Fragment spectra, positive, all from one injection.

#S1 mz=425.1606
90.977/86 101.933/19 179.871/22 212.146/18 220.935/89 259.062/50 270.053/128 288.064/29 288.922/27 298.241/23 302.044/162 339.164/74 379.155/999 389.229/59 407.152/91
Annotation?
Mass differences fit CH2O2 to 379.155. Ranked ion formulas (unconfirmed): C25H21N4O3+ (57% of fragment height). The first would be C25H20N4O3 as [M+H]+. Assuming C25H21N4O3+: main product ions: 407.152 C25H19N4O2+, 379.155 C24H19N4O+. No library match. RT 361 s.

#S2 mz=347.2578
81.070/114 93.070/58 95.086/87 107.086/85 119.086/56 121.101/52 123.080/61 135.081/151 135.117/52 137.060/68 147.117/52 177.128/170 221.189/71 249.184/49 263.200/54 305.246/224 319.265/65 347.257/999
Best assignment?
Composition C22H35O3+; not identified further. RT 389 s.
Possible structures for C22H34O3 [M+H]+ (probability): CCCC=Cc1oc(C=CCCCCCCCCC(=O)O)c(C)c1C (in silico) (0.10) | something else (0.90)
Peak assignments: 347.257: C22H35O3+ (precursor) | 319.265: C21H35O2+ loss of CO | 221.189: C15H25O+ | 177.128: C12H17O+ | 147.117: C11H15+ | 137.060: C8H9O2+ | 135.117: C10H15+ | 135.081: C9H11O+ | 123.080: C8H11O+ | 121.101: C9H13+ | 119.086: C9H11+ | 107.086: C8H11+ | 95.086: C7H11+ | 93.070: C7H9+ | 81.070: C6H9+

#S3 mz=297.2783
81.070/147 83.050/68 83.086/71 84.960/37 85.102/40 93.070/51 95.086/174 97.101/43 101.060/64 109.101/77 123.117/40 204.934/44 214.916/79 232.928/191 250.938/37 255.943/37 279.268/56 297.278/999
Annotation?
Composition C19H37O2+; not identified further. RT 453 s.
Peak assignments: 297.278: C19H37O2+ (precursor) | 279.268: C19H35O+ loss of H2O | 123.117: C9H15+ | 109.101: C8H13+ | 101.060: C5H9O2+ | 97.101: C7H13+ | 95.086: C7H11+ | 93.070: C7H9+ | 85.102: C6H13+ | 83.086: C6H11+ | 83.050: C5H7O+ | 81.070: C6H9+

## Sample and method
Sample origin: Stachytarpheta cayennensis
Instrument: Q Exactive
Run details: extract: methanol-water (4:1); latitude and longitude as deposited: 21.65 N, 158.07 W; material: plant; method: C18 reverse phase, positive mode, Q Exactive
Study: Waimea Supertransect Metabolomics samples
